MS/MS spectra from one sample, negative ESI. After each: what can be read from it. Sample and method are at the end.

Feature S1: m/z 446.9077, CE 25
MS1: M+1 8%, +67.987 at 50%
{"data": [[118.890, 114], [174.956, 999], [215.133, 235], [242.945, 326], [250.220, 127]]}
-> Likely inorganic or metal-containing ion. Estimated probability 0.65. tR 18.9 min.

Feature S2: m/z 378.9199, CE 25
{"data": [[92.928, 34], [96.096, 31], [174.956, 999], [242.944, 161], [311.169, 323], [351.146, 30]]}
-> Likely inorganic or metal-containing ion. Estimated probability 0.80. The spectrum may be mixed. tR 18.9 min.

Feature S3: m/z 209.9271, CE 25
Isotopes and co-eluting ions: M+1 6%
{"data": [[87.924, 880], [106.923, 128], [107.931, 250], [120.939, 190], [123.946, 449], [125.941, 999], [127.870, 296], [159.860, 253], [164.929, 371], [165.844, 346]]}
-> Likely inorganic or metal-containing ion. Estimated probability 0.80. tR 18.9 min.

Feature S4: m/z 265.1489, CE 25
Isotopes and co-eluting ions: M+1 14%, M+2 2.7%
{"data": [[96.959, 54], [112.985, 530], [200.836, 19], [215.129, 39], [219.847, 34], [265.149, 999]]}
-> Ion formula probably C12H25O4S-. tR 18.9 min.

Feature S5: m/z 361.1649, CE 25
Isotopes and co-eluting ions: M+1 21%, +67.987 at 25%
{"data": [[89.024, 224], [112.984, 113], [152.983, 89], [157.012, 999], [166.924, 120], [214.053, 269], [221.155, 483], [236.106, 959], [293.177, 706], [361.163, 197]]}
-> Ion C18H26NaO6-, likely [M-H+HCOONa]- of C17H26O4; structure open. Another ion of the same compound would help confirm this. Estimated probability 0.81. tR 19.0 min.

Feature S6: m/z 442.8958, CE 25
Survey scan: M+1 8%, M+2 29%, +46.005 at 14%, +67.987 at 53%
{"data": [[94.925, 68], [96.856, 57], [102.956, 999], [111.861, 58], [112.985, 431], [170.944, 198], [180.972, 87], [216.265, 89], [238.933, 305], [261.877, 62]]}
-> Likely inorganic or metal-containing ion. Estimated probability 0.80. tR 19.0 min.

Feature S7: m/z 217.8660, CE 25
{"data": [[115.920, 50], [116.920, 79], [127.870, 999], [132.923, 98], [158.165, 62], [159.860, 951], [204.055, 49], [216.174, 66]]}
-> Likely inorganic or metal-containing ion. Estimated probability 0.80. tR 18.9 min.

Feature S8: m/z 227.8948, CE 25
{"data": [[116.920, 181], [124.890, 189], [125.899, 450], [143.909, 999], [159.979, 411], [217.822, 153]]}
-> Likely inorganic or metal-containing ion. Estimated probability 0.80. tR 18.9 min.

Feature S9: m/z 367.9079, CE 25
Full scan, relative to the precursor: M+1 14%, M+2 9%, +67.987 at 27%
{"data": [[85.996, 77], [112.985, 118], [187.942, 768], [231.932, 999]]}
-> Likely inorganic or metal-containing ion. Estimated probability 0.80. tR 18.9 min.

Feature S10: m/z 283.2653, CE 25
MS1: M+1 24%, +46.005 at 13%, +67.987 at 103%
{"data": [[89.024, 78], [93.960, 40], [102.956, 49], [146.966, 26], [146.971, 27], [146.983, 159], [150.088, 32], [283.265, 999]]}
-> Ion formula probably C18H35O2-. tR 19.0 min.

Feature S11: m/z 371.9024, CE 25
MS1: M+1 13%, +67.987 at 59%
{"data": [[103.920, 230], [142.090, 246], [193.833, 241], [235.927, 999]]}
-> Likely inorganic or metal-containing ion. Estimated probability 0.65. tR 18.9 min.

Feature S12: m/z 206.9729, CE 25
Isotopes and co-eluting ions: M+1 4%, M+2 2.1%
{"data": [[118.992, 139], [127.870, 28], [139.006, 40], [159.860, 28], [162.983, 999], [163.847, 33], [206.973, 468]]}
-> Likely inorganic or metal-containing ion. Estimated probability 0.80. tR 18.9 min.

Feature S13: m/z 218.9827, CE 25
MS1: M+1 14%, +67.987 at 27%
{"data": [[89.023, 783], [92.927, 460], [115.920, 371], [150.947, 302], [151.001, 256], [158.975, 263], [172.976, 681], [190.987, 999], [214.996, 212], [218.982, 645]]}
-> Likely inorganic or metal-containing ion. Estimated probability 0.80. tR 18.9 min.

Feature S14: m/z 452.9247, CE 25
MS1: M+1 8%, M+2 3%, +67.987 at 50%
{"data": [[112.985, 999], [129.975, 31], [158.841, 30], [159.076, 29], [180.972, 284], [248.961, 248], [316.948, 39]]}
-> Likely inorganic or metal-containing ion. Estimated probability 0.80. tR 18.9 min.

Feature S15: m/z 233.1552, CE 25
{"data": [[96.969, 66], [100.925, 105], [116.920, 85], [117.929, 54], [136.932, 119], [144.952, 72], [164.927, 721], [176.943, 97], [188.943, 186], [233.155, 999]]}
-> Likely inorganic or metal-containing ion. Estimated probability 0.80. The spectrum may be mixed. tR 18.9 min.

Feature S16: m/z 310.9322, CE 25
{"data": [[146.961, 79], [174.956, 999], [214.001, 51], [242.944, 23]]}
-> Likely inorganic or metal-containing ion. Estimated probability 0.80. The spectrum may be mixed. tR 18.9 min.

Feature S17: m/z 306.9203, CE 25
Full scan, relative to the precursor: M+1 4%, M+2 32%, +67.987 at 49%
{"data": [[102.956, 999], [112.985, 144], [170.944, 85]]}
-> Likely inorganic or metal-containing ion. Estimated probability 0.80. tR 18.9 min.

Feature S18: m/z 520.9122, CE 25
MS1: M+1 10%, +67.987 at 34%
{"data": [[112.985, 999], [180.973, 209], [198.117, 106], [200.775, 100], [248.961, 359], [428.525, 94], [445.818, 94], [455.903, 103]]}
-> Likely inorganic or metal-containing ion. Estimated probability 0.80. tR 18.9 min.

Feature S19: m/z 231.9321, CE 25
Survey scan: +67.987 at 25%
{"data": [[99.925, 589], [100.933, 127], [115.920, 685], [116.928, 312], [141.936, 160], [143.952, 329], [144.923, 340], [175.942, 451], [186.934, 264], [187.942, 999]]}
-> Likely inorganic or metal-containing ion. Estimated probability 0.80. tR 18.9 min.

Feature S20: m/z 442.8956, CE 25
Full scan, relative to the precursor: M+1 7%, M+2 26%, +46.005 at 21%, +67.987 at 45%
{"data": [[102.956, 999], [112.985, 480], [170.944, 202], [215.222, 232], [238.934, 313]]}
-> Likely inorganic or metal-containing ion. Estimated probability 0.80. tR 18.8 min.

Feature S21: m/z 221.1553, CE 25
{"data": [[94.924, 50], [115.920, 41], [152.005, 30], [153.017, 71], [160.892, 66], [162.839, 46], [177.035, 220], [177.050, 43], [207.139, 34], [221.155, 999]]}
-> Composition C14H21O2-; not identified further. Possibly formed in the source. The spectrum may be mixed. tR 18.9 min.

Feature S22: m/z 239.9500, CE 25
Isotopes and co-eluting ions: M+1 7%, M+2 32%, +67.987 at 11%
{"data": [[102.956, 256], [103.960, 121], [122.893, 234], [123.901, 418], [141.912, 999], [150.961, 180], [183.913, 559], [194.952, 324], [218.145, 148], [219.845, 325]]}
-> Likely inorganic or metal-containing ion. Estimated probability 0.80. tR 18.9 min.

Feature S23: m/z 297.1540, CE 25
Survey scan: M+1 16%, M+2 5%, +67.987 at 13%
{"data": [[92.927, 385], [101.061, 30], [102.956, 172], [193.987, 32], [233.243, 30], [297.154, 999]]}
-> Likely inorganic or metal-containing ion. A better scan would help confirm this. Estimated probability 0.78. tR 18.9 min.

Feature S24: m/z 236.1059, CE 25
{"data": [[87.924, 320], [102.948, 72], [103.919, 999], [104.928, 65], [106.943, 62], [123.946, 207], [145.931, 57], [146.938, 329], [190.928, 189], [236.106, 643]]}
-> Likely inorganic or metal-containing ion. Estimated probability 0.80. The spectrum may be mixed. tR 18.9 min.

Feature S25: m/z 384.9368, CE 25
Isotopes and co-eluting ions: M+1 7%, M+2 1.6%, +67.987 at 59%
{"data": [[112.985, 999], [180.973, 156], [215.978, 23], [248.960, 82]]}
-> Likely salt cluster ion: C6O6F9Na2-. Estimated probability 0.96. tR 18.9 min.

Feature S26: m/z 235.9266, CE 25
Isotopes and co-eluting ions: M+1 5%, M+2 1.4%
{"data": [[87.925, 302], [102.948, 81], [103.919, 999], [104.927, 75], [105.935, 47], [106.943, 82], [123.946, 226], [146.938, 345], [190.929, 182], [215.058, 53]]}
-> Likely inorganic or metal-containing ion. Estimated probability 0.80. tR 18.9 min.

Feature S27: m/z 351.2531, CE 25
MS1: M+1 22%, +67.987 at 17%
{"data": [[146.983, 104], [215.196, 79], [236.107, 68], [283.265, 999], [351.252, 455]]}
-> Ion formula probably C19H36NaO4-. Another ion of the same compound would help confirm this. Estimated probability 0.84. tR 18.9 min.

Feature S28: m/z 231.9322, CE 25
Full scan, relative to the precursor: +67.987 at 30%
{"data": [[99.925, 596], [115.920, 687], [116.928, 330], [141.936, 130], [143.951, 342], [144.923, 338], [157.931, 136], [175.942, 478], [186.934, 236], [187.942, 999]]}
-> Likely inorganic or metal-containing ion. Estimated probability 0.80. tR 19.0 min.

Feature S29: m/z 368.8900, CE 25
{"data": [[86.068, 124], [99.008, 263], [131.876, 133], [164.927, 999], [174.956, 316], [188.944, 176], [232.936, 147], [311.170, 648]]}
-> Likely inorganic or metal-containing ion. Estimated probability 0.80. The spectrum may be mixed. tR 18.8 min.

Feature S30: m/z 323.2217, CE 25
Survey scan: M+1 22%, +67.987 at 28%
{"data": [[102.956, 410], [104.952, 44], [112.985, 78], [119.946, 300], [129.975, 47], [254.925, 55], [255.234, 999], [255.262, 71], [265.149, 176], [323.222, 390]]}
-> Tentatively Palmitic acid, CCCCCCCCCCCCCCCC(=O)O or a related isomer (C16H32O2, [M-H+HCOONa]-). Another ion of the same compound would help confirm this. Estimated probability 0.65. tR 19.0 min.

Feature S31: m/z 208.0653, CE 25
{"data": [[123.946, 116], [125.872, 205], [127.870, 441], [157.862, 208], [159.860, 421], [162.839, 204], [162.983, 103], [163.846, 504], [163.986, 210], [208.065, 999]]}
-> Likely inorganic or metal-containing ion. Estimated probability 0.80. The spectrum may be mixed. tR 18.9 min.

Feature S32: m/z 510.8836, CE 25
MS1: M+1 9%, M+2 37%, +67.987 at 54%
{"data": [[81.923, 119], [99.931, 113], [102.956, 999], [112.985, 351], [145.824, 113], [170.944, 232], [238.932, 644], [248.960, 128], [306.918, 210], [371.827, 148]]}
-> Likely inorganic or metal-containing ion. Estimated probability 0.80. tR 19.0 min.

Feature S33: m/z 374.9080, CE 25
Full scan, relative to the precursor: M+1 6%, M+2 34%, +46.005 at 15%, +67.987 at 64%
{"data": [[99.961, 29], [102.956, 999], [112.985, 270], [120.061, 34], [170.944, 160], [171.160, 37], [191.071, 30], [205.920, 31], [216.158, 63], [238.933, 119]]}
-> Likely salt cluster ion: C5H5O10ClNa5-. Estimated probability 0.97. tR 19.0 min.

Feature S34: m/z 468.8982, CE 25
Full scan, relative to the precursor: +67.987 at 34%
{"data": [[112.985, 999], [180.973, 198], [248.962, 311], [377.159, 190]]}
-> Likely salt cluster ion: C7H3O10F6Na3K-. Estimated probability 0.67. tR 18.9 min.

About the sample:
Source: Homo sapiens
Acquired on: ABI Sciex 6600 TripleTOF
Preparation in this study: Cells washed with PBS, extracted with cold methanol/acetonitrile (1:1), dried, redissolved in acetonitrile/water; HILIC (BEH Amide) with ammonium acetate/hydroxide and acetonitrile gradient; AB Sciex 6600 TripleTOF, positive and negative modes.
Material: Cultured cells
Strain: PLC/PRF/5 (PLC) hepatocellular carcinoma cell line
Genotype: wild type
Sample: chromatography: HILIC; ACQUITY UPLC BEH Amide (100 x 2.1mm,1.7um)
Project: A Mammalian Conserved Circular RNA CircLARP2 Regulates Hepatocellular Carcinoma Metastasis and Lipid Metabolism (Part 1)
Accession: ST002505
